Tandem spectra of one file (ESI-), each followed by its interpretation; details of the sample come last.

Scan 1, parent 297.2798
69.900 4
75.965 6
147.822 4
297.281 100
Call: Tentative composition C19H37O2-. The spectrum may be mixed. Retention 399 s. CE 30.

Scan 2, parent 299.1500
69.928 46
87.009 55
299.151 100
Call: Tentative composition C15H23O6-. A better scan would help confirm this. Confidence 0.90. The spectrum may be mixed. Retention 399 s. CE 30.
Peak formulas, by exact mass: 299.151 precursor; 87.009 C3H3O3-

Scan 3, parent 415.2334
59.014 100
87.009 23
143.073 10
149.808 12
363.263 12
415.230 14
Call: Tentative composition C21H35O8-. Confidence 0.89. The spectrum may be mixed. Retention 399 s. CE 30.
Peak formulas, by exact mass: 415.230 precursor; 87.009 C3H3O3-; 59.014 C2H3O2-

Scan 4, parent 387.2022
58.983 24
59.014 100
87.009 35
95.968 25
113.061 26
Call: Tentative composition C19H31O8-. Confidence 0.73. The spectrum may be mixed. Retention 399 s. CE 30.
Peak formulas, by exact mass: 113.061 C6H9O2-; 87.009 C3H3O3-; 59.014 C2H3O2-

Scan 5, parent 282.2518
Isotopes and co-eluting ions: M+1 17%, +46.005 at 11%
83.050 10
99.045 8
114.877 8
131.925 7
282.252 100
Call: The ion is C18H33O2-. The selected precursor is its M+1 isotope peak. Confidence 0.98. Retention 399 s. CE 30.

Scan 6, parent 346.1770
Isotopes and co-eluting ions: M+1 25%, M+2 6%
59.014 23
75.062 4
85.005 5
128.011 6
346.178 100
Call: Tentative composition C18H24N3O4-. Confidence 0.61. Retention 399 s. CE 30.
Peak formulas, by exact mass: 346.178 precursor; 128.011 C3H2N3O3-; 85.005 C2HN2O2-; 59.014 C2H3O2-
Ranked candidates for C18H25N3O4 [M-H]-: CC(C)(C)c1cc(Cn2c(=O)[nH]c(=O)[nH]c2=O)cc(C(C)(C)C)c1O (28%); CC(C)(C)C(c1ccc(O)cc1)(n1c(=O)[nH]c(=O)[nH]c1=O)C(C)(C)C (5%); CC(C)(C)c1cc(C(O)n2c(=O)[nH]c(=O)[nH]c2=O)cc(C(C)(C)C)c1 (3%); not listed (64%)

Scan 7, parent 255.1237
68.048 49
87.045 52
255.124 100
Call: Tentative composition C13H19O5-. This ion alone may not settle the call. Confidence 0.81. The spectrum may be mixed. Retention 399 s. CE 30.
Peak formulas, by exact mass: 255.124 precursor; 87.045 C4H7O2- (C9H12O3 lost)

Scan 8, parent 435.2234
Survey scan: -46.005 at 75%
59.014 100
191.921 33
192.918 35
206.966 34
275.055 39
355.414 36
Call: The ion is C20H35O10-. A better scan would help confirm this. Some main peaks are unassigned, so the spectrum may be mixed. Retention 399 s. CE 30.

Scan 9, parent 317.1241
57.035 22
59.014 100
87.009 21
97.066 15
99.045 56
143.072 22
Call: The ion is C14H21O8-. A better scan would help confirm this. Confidence 0.97. The spectrum may be mixed. Retention 400 s. CE 30.
Peak formulas, by exact mass: 143.072 C7H11O3- (C7H10O5 lost); 99.045 C5H7O2-; 97.066 C6H9O-; 87.009 C3H3O3-; 59.014 C2H3O2-; 57.035 C3H5O-

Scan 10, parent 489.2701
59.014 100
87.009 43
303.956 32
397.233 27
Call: Tentative composition C24H41O10-. This ion alone may not settle the call. Confidence 0.88. The spectrum may be mixed. Retention 400 s. CE 30.
Peak formulas, by exact mass: 87.009 C3H3O3-; 59.014 C2H3O2-

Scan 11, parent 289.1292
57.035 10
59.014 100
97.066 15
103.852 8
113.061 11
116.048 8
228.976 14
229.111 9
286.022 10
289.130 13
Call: Tentative composition C13H21O7-. Confidence 0.80. The spectrum may be mixed. Retention 400 s. CE 30.
Peak formulas, by exact mass: 289.130 precursor; 113.061 C6H9O2- (C7H12O5 lost); 97.066 C6H9O- (C7H12O6 lost); 59.014 C2H3O2-; 57.035 C3H5O-

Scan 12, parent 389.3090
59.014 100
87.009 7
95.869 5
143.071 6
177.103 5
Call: Formula candidates: C22H45O3S- 0.72. The first would be C22H46O3S as [M-H]-. Assuming C22H45O3S-: fragment formulas: 143.071 C7H11O3-, 87.009 C3H3O3-, 59.014 C2H3O2-. The spectrum may be mixed. Retention 400 s. CE 30.

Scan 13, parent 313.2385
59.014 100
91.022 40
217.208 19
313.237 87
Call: Tentative composition C18H33O4-. Confidence 0.73. The spectrum may be mixed. Retention 400 s. CE 30.
Peak formulas, by exact mass: 313.237 precursor; 59.014 C2H3O2-

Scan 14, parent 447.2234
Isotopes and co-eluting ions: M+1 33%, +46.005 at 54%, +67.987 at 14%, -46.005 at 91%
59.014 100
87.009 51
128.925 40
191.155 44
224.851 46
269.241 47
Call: The ion is C21H35O10-. A better scan would help confirm this. Some main peaks are unassigned, so the spectrum may be mixed. Retention 401 s. CE 30.

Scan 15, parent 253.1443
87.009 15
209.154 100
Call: Ion C14H21O4-, likely [M-H]- of C14H22O4; structure open. Confidence 0.84. The spectrum may be mixed. Retention 401 s. CE 30.
Peak formulas, by exact mass: 209.154 C13H21O2- (CO2 lost); 87.009 C3H3O3- (C11H18O lost)

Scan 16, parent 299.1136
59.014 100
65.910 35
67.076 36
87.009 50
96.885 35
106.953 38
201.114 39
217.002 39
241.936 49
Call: Tentative composition C14H19O7-. The spectrum may be mixed. Retention 401 s. CE 30.

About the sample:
Organism: Caenorhabditis elegans
Instrument: Thermo Orbitrap ID-X Tribrid
Study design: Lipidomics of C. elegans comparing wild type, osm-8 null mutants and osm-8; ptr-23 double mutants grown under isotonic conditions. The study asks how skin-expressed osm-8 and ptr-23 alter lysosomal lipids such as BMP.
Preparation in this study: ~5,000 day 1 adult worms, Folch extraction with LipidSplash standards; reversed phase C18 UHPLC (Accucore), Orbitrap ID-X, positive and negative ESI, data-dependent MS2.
Sample metadata: genotype: wild type; method: negative mode lipidomics, C18; medium: NGM plates with OP50, 51 mM NaCl; material: whole worms (day 1 adults); time: day 1 adult
Data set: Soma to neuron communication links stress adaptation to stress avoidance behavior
